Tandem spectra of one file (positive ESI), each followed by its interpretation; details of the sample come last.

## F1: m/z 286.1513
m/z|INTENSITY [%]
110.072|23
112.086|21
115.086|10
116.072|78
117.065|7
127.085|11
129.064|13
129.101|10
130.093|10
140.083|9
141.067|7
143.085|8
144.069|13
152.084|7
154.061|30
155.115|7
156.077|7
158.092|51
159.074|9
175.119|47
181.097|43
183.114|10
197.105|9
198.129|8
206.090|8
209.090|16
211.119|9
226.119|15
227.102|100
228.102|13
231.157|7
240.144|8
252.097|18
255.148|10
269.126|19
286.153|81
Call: Losses from the precursor: NH3 to 269.126. Fragments with one fitting formula: 154.061 C6H8N3O2+, 143.085 C11H11+, 117.065 C4H9N2O2+, 115.086 C5H11N2O+. Formula: undetermined. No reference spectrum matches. RT = 67 s

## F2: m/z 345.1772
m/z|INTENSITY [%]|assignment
106.049|14|
110.071|15|C5H8N3+
127.087|23|C6H11N2O+
128.088|13|
129.102|36|C6H13N2O+
130.049|42|
131.117|19|C6H15N2O+
136.076|13|C8H10NO+
143.119|9|
147.076|48|C5H11N2O3+ (loss of C9H14N2O3)
147.112|13|C6H15N2O2+ (loss of C8H10N2O4)
155.082|17|C7H11N2O2+ (loss of C7H14N2O4)
158.090|10|
169.136|14|
171.076|18|C7H11N2O3+ (loss of C7H14N2O3)
173.093|53|C7H13N2O3+ (loss of C7H12N2O3)
175.118|21|C6H15N4O2+ (loss of C8H10O4)
183.113|17|C9H15N2O2+ (loss of C5H10N2O4)
187.107|93|C8H15N2O3+ (loss of C6H10N2O3)
187.144|10|C9H19N2O2+ (loss of C5H6N2O4)
188.110|12|
189.089|17|C10H11N3O+•
197.104|12|C8H13N4O2+ (loss of C6H12O4)
197.129|11|C10H17N2O2+ (loss of C4H8N2O4)
198.089|11|
199.070|16|
200.055|18|C8H10NO5+ (loss of C6H15N3O)
208.099|22|
216.098|85|C8H14N3O4+ (loss of C6H11NO2)
217.081|73|C8H13N2O5+ (loss of C6H12N2O)
225.121|12|
227.103|24|C10H15N2O4+ (loss of C4H10N2O2)
229.124|9|
232.140|20|
234.109|25|C8H16N3O5+ (loss of C6H9NO)
244.129|100|C10H18N3O4+ (loss of C4H7NO2)
Call: Tentative composition C14H25N4O6+. Confidence 0.80. RT = 75 s

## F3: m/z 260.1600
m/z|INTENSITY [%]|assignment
98.063|10|
102.055|9|C4H8NO2+ (loss of C7H14N2O2)
110.072|37|C5H8N3+ (loss of C6H14O4)
112.052|7|
112.084|18|
120.082|9|
127.085|20|
129.099|23|
130.051|28|C5H8NO3+ (loss of C6H14N2O)
130.087|11|
138.065|10|C6H8N3O+ (loss of C5H14O3)
139.095|8|
140.082|6|C6H10N3O+ (loss of C5H12O3)
141.066|34|C6H9N2O2+ (loss of C5H13NO2)
148.058|11|
148.111|8|C10H14N+ (loss of CH8N2O4)
158.091|7|
162.102|7|C9H12N3+ (loss of C2H10O4)
167.086|9|
167.119|8|C9H15N2O+ (loss of C2H7NO3)
169.095|14|
175.116|7|
176.114|7|
180.076|9|
190.086|6|
195.114|18|
197.092|100|C9H13N2O3+ (loss of C2H9NO)
198.095|9|
207.124|11|
210.161|6|
223.102|7|
225.186|8|
227.114|12|
231.125|9|
244.167|11|
249.146|7|
Call: Tentative composition C11H22N3O4+. A better scan would help confirm this. Confidence 0.68. RT = 95 s

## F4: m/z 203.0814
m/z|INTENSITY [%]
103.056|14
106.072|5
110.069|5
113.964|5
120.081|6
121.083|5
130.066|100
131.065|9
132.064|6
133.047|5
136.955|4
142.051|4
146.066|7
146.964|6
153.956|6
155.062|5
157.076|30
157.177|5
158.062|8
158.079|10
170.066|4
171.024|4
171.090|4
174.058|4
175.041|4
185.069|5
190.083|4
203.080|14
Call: Ion formula C11H11N2O2+; adduct and structure open. A better scan would help confirm this. RT = 119 s

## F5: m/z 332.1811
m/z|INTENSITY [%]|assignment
103.055|5|C8H7+
110.070|5|
120.081|100|C8H10N+
121.084|15|
131.050|9|
149.059|8|C9H9O2+ (loss of C5H17N3O4)
166.086|42|C9H12NO2+ (loss of C5H14N2O4)
167.091|5|
201.087|11|C8H13N2O4+ (loss of C6H13NO2)
215.137|7|
Call: Tentative composition C14H26N3O6+. A better scan would help confirm this. Confidence 0.80. RT = 152 s.
Candidates for C14H25N3O6 [M+H]+, with the chance of each: Ile-Glu-Ala, CCC(C)C(N)C(=O)NC(CCC(=O)O)C(=O)NC(C)C(=O)O 0.08 | Glu-Ala-Leu, CC(C)CC(NC(=O)C(C)NC(=O)C(N)CCC(=O)O)C(=O)O 0.05 | Ala-Glu-Ile, CCC(C)C(NC(=O)C(CCC(=O)O)NC(=O)C(C)N)C(=O)O 0.05 | none of these 0.82

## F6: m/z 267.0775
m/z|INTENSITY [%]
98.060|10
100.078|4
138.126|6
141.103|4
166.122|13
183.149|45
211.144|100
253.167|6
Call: Ion formula C10H16N2NaO3S+; adduct and structure open. Another ion of the same compound would help confirm this. Much of the strong signal is not assigned to this ion. RT = 184 s

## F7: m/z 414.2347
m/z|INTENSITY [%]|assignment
101.071|4|C4H9N2O+
103.056|4|
109.076|5|C6H9N2+
127.090|14|
130.048|16|
131.055|6|
139.999|6|
140.070|4|
143.117|13|C7H15N2O+
147.076|66|C5H11N2O3+
148.079|5|
152.079|4|
155.081|100|C7H11N2O2+
156.084|9|
161.096|4|
166.087|11|
171.119|5|
186.120|4|
199.109|7|
216.123|4|C10H18NO4+ (loss of C8H14N4O2)
239.140|5|
240.172|9|
243.139|6|
244.129|14|C10H18N3O4+ (loss of C8H14N2O2)
244.162|4|
260.168|14|
261.162|4|
262.161|5|
268.166|8|C13H22N3O3+ (loss of C5H10N2O3)
271.141|4|
283.132|4|
286.148|18|
289.133|6|
300.171|4|C17H22N3O2+ (loss of CH10N2O4)
396.228|6|
414.239|8|precursor
Call: Tentative composition C18H32N5O6+. A better scan would help confirm this. Confidence 0.81. RT = 192 s

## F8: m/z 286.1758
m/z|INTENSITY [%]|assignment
109.076|11|C6H9N2+ (loss of C7H15NO4)
110.072|89|C5H8N3+ (loss of C8H16O4)
112.089|14|
116.071|12|C5H10NO2+ (loss of C8H14N2O2)
120.081|40|C8H10N+ (loss of C5H14N2O4)
126.053|15|
127.086|100|C6H11N2O+ (loss of C7H13NO3)
129.102|67|C6H13N2O+ (loss of C7H11NO3)
130.107|13|
136.076|47|C8H10NO+ (loss of C5H14N2O3)
138.073|12|
140.081|21|C6H10N3O+ (loss of C7H14O3)
143.113|14|
151.087|14|C8H11N2O+ (loss of C5H13NO3)
155.080|25|
156.079|20|
157.106|14|
167.083|12|
170.061|11|
171.088|13|
175.119|21|
176.119|19|C10H14N3+ (loss of C3H10O4)
183.143|20|
184.110|12|
187.105|20|
191.082|11|C10H11N2O2+ (loss of C3H13NO2)
195.088|15|C10H13NO3+•
197.099|13|
207.149|15|C12H19N2O+ (loss of CH5NO3)
209.092|20|C10H13N2O3+ (loss of C3H11NO)
227.115|12|C11H17NO4+•
229.153|93|
235.116|15|
239.153|14|
244.132|13|
249.092|12|
Call: Likely formula C13H23N3O4 ([M+H]+, ion C13H24N3O4+). A better scan would help confirm this. Confidence 0.93. RT = 215 s.
Candidates for C13H23N3O4 [M+H]+, with the chance of each: Gly-Pro-Ile, CCC(C)C(NC(=O)C1CCCN1C(=O)CN)C(=O)O 0.13 | Gly-Pro-Leu, CC(C)CC(NC(=O)C1CCCN1C(=O)CN)C(=O)O 0.07 | none of these 0.80

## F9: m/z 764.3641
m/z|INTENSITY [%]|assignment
127.086|10|
155.080|19|C5H9N5O+•
171.076|10|C7H11N2O3+
185.092|7|C8H13N2O3+
187.108|8|C8H15N2O3+
196.059|17|C7H8N4O3+•
213.088|12|
217.134|64|C13H17N2O+
218.137|8|
226.155|18|C11H20N3O2+
244.131|12|C11H14N7+
244.165|100|C11H22N3O3+
245.126|11|
245.169|18|
259.073|22|
277.085|52|
310.141|8|
325.148|11|
374.141|10|
391.231|9|
440.247|13|
488.286|50|
489.291|15|
493.212|10|
521.211|9|
521.271|18|
522.278|7|
578.291|13|
579.298|7|
610.319|18|
682.355|11|C34H48N7O8+ (loss of CH6O2S)
700.363|47|
701.367|18|
702.375|8|
707.373|7|
746.356|10|C35H52N7O9S+ (loss of H2O)
Call: Likely formula C35H53N7O10S ([M+H]+, ion C35H54N7O10S+). A better scan would help confirm this. Confidence 0.86. RT = 228 s.
Candidates for C35H53N7O10S [M+H]+, with the chance of each: CS(=O)CCC(NC(=O)C(N)CCC(=O)O)C(=O)N1CCCC1C(=O)NC(Cc1ccccc1)C(=O)N1CCCC1C(=O)NC(CCCCN)C(=O)O (in silico) 0.19 | none of these 0.81

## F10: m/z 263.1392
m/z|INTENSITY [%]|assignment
103.053|11|C8H7+ (loss of C6H12N2O3)
107.050|5|C7H7O+ (loss of C7H12N2O2)
110.071|27|
112.087|10|
116.071|3|
118.067|5|
120.080|100|C8H10N+ (loss of C6H9NO3)
121.094|3|
127.085|6|
129.102|22|C6H13N2O+ (loss of C8H6O2)
130.098|3|
134.095|4|
136.076|23|C8H10NO+ (loss of C6H9NO2)
141.101|4|
143.080|6|
143.118|10|C7H15N2O+ (loss of C7H4O2)
155.080|7|
158.093|5|
165.051|3|
166.087|4|
178.136|3|
183.149|7|
185.105|6|
197.096|4|
197.166|4|
214.193|3|
223.149|3|
226.156|6|
228.101|6|
231.118|3|
245.142|3|
253.166|3|
254.127|3|
261.133|4|
263.142|6|precursor
Call: Tentative composition C14H19N2O3+. Likely class: Carboxylic acids and derivatives. Possibly formed in the source. Confidence 0.52. RT = 229 s

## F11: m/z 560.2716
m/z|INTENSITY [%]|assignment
120.081|10|C8H10N+
129.102|3|
141.102|18|C7H13N2O+
169.097|29|C8H13N2O2+
171.077|4|C7H11N2O3+
183.149|6|C10H19N2O+
203.103|3|
217.133|8|C13H17N2O+
244.128|5|C10H18N3O4+
245.113|100|C10H17N2O5+
246.116|11|
298.155|4|C17H20N3O2+
300.153|4|
316.165|7|C17H22N3O3+
392.182|7|C19H26N3O6+ (loss of C8H12N2O2)
560.270|6|precursor
Call: Likely CC(N)C(=O)N1CCCC1C(=O)NC(Cc1ccccc1)C(=O)N1CCCC1C(=O)NC(CCC(=O)O)C(=O)O or a close isomer (C27H37N5O8, [M+H]+). Likely class: Polypeptides. Confidence 0.76. RT = 253 s.
Candidates for C27H37N5O8 [M+H]+, with the chance of each: CC(N)C(=O)N1CCCC1C(=O)NC(Cc1ccccc1)C(=O)N1CCCC1C(=O)NC(CCC(=O)O)C(=O)O 0.76 | none of these 0.24

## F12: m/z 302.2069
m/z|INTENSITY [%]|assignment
98.060|6|C5H8NO+
107.050|8|C7H7O+ (loss of C7H21N3O3)
119.049|3|
120.080|10|C8H10N+ (loss of C6H18N2O4)
129.102|6|C6H13N2O+ (loss of C8H15NO3)
130.065|7|C9H8N+ (loss of C5H20N2O4)
132.083|4|
132.102|15|C6H14NO2+ (loss of C8H14N2O2)
136.076|33|C8H10NO+ (loss of C6H18N2O3)
137.080|3|
143.117|100|C7H15N2O+ (loss of C7H13NO3)
144.081|5|C10H10N+ (loss of C4H18N2O4)
144.122|8|
155.080|5|
157.107|3|
159.091|16|
169.133|4|
170.058|6|
189.123|5|C8H17N2O3+ (loss of C6H11NO)
261.122|18|
Call: Likely formula C14H27N3O4 ([M+H]+, ion C14H28N3O4+). Confidence 0.89. RT = 261 s

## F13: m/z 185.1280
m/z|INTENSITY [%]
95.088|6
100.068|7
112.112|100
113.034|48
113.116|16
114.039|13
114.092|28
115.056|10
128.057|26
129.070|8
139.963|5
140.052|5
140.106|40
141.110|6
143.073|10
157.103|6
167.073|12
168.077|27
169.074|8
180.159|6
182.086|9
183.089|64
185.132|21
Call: Tentative composition C9H17N2O2+. A better scan would help confirm this. RT = 270 s

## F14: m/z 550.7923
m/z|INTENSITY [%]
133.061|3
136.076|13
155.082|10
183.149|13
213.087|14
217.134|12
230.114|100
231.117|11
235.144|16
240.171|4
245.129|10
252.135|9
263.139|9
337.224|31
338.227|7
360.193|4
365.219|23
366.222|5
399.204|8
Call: Fragments with one fitting formula: 155.082 C7H11N2O2+, 136.076 C8H10NO+. Formula: undetermined. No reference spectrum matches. RT = 290 s

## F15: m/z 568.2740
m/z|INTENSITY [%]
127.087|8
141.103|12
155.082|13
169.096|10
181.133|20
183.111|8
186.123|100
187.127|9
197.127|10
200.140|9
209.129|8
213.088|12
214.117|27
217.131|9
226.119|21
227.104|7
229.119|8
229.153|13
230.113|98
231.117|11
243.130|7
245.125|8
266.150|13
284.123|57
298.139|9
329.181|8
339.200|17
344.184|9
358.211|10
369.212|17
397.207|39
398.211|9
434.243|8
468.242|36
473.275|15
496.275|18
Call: Fragments with one fitting formula: 155.082 C7H11N2O2+, 141.103 C7H13N2O+, 127.087 C6H11N2O+. Formula: undetermined. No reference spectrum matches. RT = 299 s

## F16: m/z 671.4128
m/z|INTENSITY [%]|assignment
120.081|5|C8H10N+
126.055|4|
171.149|4|
195.113|5|C10H15N2O2+
199.144|4|C10H19N2O2+
217.133|12|C13H17N2O+
245.128|15|C14H17N2O2+
279.170|10|C15H23N2O3+
342.180|5|C19H24N3O3+
360.191|8|C19H26N3O4+
376.222|25|
377.225|6|
473.275|100|C25H37N4O5+ (loss of C10H18N2O2)
474.278|30|
475.281|4|
Call: [M+H]+ of C35H54N6O7; a weak lead is CC(C)CC(NC(=O)C(Cc1ccccc1)NC(=O)C1CCCN1C(=O)C1CCCN1C(=O)C(NC(=O)C(N)C(C)C)C(C)C)C(=O)O or something close to it. Likely class: Polypeptides. Confidence 0.58. RT = 305 s.
Candidates for C35H54N6O7 [M+H]+, with the chance of each: CC(C)CC(NC(=O)C(Cc1ccccc1)NC(=O)C1CCCN1C(=O)C1CCCN1C(=O)C(NC(=O)C(N)C(C)C)C(C)C)C(=O)O 0.58 | CCC(C)C(NC(=O)C(Cc1ccccc1)NC(=O)C1CCCN1C(=O)C1CCCN1C(=O)C(NC(=O)C(N)C(C)C)C(C)C)C(=O)O (in silico) 0.05 | none of these 0.37

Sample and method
Sample origin: Staphylococcus aureus
Instrument: maXis
Study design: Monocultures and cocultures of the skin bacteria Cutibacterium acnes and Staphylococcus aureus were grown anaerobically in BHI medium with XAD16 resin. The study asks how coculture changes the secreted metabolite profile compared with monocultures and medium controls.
Setting: anaerobic
Extract: methanol-water (4:1)
Method: C18 reversed phase, maXis Q-TOF, ESI positive
Material: culture XAD16 extract
Strain: JE2
Medium: BHI with XAD16
Treatment: monoculture
Data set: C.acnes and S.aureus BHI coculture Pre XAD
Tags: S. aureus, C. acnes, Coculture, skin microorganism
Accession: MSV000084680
